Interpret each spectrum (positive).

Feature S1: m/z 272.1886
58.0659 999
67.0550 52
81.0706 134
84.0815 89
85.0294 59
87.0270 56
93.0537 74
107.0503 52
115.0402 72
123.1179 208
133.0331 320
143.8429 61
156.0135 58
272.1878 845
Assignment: Best ion formula, uncertain: C14H26NO4+. A better scan would help confirm this. Estimated probability 0.56. RT 228 s.
Ranked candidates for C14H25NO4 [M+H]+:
  COC(=O)CCC(=O)OC1CC(C)(C)NC(C)(C)C1 (13%)
  CC1(C)CC(OC(=O)CCCC(=O)O)CC(C)(C)N1 (12%)
  something else (75%)

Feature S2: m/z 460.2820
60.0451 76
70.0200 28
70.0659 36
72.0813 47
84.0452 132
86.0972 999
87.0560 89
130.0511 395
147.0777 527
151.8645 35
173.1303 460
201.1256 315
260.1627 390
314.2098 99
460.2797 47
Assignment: Likely formula C20H37N5O7 ([M+H]+, ion C20H38N5O7+). Estimated probability 0.84. RT 232 s.

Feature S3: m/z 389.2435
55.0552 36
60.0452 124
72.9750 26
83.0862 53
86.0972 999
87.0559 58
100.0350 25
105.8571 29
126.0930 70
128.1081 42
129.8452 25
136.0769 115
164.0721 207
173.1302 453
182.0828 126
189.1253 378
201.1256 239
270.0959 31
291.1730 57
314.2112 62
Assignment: Likely formula C17H32N4O6 ([M+H]+, ion C17H33N4O6+). A better scan would help confirm this. Estimated probability 0.76. RT 239 s.

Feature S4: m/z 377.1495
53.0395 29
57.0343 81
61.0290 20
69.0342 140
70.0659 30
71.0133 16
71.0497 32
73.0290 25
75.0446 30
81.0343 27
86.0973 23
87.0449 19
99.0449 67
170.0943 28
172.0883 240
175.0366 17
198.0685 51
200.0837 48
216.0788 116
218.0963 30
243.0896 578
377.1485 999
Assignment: Tentatively Riboflavin, Cc1cc2nc3c(=O)[nH]c(=O)nc-3n(CC(O)C(O)C(O)CO)c2cc1C (C17H20N4O6, [M+H]+). A better scan would help confirm this. Estimated probability 0.60. RT 230 s.
Ranked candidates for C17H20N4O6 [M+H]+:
  Riboflavin, Cc1cc2nc3c(=O)[nH]c(=O)nc-3n(CC(O)C(O)C(O)CO)c2cc1C (60%)
  Cc1cc2nc3[nH]c(=O)n(CC(O)C(O)C(O)CO)c(=O)c3nc2cc1C (5%)
  Cc1cc2nc(-c3nnco3)c(=O)n(CC(O)C(O)C(O)CO)c2cc1C (4%)
  something else (31%)

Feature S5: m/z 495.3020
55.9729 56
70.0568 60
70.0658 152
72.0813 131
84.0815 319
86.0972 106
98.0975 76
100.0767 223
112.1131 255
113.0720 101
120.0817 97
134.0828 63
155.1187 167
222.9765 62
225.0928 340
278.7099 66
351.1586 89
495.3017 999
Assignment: Likely formula C28H38N4O4 ([M+H]+, ion C28H39N4O4+). A better scan would help confirm this. Estimated probability 0.78. RT 229 s.

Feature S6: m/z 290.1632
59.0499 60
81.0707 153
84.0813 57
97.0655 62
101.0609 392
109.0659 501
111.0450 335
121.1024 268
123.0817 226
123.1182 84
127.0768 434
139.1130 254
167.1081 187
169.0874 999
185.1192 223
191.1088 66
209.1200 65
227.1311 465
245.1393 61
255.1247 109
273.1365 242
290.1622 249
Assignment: Precursor loses NH3 to 273.1365, H2O + NH3 to 255.1247. Best ion formula, uncertain: C13H24NO6+. A better scan would help confirm this. Estimated probability 0.59. RT 237 s.

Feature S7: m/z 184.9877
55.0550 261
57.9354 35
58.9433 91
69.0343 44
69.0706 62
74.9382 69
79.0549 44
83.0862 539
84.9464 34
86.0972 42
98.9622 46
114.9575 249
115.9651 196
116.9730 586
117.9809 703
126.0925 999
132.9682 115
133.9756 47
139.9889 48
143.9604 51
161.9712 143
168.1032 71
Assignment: Likely inorganic or metal-containing ion. Estimated probability 0.80. RT 223 s.

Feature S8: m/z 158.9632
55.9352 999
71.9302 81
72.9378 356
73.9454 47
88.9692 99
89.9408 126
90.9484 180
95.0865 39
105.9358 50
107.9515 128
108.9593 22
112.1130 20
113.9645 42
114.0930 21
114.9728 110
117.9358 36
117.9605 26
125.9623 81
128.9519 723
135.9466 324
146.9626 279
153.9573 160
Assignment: Likely inorganic or metal-containing ion. Estimated probability 0.80. RT 225 s.

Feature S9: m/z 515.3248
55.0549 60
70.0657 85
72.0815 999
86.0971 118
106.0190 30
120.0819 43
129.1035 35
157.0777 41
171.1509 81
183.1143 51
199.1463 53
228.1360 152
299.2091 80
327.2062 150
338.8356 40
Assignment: Likely formula C23H42N6O7 ([M+H]+, ion C23H43N6O7+). Likely class: Carboxylic acids and derivatives. Estimated probability 0.80. RT 228 s.
Ranked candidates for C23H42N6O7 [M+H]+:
  CC(NC(=O)C(NC(=O)C(C)NC(=O)CNC(=O)C(NC(=O)C(N)C(C)C)C(C)C)C(C)C)C(=O)O (in silico) (13%)
  something else (87%)

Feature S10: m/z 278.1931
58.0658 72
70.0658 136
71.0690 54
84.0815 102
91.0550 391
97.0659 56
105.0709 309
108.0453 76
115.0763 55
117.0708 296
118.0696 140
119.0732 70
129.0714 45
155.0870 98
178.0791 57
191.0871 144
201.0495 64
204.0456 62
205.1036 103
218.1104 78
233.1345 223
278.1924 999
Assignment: Precursor loses C2H7N to 233.1345. Likely formula C17H27NS ([M+H]+, ion C17H28NS+). Estimated probability 0.73. RT 229 s.

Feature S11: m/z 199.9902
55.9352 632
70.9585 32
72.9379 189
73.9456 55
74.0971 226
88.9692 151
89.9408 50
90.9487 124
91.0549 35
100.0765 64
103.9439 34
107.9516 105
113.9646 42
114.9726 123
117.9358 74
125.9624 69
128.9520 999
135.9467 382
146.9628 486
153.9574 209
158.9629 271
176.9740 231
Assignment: Likely inorganic or metal-containing ion. Estimated probability 0.80. RT 237 s.

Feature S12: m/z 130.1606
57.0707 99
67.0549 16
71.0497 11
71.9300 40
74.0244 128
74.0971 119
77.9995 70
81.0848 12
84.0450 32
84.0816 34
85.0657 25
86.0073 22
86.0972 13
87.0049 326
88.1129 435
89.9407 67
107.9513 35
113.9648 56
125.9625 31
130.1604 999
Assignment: Precursor loses C3H6 to 88.1129, C4H8 to 74.0971. Best ion formula, uncertain: C8H20N+. A better scan would help confirm this. Estimated probability 0.74. RT 226 s.

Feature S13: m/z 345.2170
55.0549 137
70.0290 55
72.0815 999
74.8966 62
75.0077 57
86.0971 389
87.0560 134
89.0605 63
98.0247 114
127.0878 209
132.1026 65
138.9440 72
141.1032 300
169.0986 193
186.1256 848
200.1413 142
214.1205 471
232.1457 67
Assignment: Likely formula C20H28N2O3 ([M+H]+, ion C20H29N2O3+). A better scan would help confirm this. Estimated probability 0.73. RT 224 s.

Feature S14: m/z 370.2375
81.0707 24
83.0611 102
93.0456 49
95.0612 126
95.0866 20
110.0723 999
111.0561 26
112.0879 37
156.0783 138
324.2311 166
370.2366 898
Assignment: Precursor loses CH2O2 to 324.2311. Best ion formula, uncertain: C18H32N3O5+. A better scan would help confirm this. Estimated probability 0.76. RT 228 s.

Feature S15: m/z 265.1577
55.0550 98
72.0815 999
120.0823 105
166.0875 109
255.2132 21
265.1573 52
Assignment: Best ion formula, uncertain: C11H25N2O3S+. Estimated probability 0.57. RT 224 s.

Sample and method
Organism: Mus musculus
MS platform: Q Exactive
Study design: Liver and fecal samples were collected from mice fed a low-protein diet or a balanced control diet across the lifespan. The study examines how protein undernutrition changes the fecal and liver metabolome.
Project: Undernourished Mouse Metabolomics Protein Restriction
